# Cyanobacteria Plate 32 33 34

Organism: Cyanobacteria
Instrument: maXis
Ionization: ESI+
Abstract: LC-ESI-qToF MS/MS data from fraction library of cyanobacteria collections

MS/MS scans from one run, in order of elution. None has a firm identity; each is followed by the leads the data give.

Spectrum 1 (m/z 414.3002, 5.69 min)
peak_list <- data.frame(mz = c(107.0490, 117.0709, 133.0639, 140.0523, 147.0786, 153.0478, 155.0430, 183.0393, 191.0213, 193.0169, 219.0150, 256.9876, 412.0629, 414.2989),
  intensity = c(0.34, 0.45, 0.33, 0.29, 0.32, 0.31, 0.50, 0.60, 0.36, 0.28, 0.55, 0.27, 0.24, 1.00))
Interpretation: Ion formula probably C26H40NO3+.

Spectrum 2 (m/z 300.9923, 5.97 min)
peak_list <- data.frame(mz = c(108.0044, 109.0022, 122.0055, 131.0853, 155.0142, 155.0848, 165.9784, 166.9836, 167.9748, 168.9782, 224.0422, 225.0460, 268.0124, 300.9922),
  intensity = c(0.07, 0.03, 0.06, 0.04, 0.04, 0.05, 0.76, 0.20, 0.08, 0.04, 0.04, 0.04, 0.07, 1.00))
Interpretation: Ranked ion formulas (unconfirmed): C10H6FN2O6S+ 0.75; C8H10N2NaO5S2+ 0.11. Top candidate: [M+H]+ of C10H5FN2O6S. Under C10H6FN2O6S+: peaks explained: 165.9784 C3HFNO6+, 155.0142 C7H4FO3+, 122.0055 C6H4NS+, 109.0022 C4HN2O2+. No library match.

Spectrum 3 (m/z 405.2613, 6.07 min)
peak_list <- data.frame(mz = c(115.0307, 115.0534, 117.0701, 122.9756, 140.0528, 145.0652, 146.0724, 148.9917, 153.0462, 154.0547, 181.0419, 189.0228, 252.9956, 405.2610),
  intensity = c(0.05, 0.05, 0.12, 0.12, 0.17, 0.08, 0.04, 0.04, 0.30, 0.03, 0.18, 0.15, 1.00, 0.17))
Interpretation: Ion formula probably C22H38NaO5+. This scan alone may not settle the call. Much of the strong signal is not assigned to this ion.

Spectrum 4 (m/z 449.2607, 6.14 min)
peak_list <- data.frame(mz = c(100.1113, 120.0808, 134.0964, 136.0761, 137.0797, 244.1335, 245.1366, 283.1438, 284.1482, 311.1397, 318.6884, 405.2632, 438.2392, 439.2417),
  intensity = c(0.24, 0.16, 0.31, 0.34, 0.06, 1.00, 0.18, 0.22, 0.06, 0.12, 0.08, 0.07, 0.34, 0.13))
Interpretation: Low-mass fragments fit 136.0761 C8H10NO+, 134.0964 C9H12N+, 120.0808 C8H10N+, 100.1113 C6H14N+. Possible markers: 136.0761 (tyrosine immonium), 120.0808 (phenylalanine immonium). No confident formula. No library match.

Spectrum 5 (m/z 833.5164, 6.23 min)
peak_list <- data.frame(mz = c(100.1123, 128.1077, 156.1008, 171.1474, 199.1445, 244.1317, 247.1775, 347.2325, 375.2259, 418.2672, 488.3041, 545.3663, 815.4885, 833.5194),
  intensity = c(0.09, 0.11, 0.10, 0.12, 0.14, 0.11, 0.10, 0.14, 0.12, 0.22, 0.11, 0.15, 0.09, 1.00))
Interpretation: Low-mass fragments fit 128.1077 C7H14NO+, 100.1123 C6H14N+. No confident formula. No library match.

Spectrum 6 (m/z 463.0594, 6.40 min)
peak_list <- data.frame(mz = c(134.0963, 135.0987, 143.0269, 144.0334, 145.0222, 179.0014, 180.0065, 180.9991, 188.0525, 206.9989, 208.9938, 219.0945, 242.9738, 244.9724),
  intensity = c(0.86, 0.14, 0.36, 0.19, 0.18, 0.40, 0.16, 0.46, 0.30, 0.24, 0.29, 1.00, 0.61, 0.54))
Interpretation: Low-mass fragments fit 134.0963 C9H12N+. Ranked ion formulas (unconfirmed): C21H14F3N2O5S+ 0.41. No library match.

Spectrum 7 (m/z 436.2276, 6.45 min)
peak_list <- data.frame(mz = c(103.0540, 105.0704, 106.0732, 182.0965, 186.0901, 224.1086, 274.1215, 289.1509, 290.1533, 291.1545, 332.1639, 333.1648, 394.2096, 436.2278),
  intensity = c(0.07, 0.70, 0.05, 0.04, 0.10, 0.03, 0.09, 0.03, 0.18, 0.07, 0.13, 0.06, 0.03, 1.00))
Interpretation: Low-mass fragments fit 105.0704 C8H9+, 103.0540 C8H7+. Ranked ion formulas (unconfirmed): C22H34N3O4S+ 0.08. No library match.

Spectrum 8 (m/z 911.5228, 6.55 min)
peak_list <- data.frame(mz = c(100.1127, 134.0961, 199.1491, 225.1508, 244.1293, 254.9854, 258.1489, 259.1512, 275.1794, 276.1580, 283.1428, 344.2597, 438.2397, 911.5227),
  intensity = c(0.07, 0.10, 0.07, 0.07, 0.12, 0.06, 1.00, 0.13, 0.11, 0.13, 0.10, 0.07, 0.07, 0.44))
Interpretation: Low-mass fragments fit 134.0961 C9H12N+, 100.1127 C6H14N+. No confident formula. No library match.
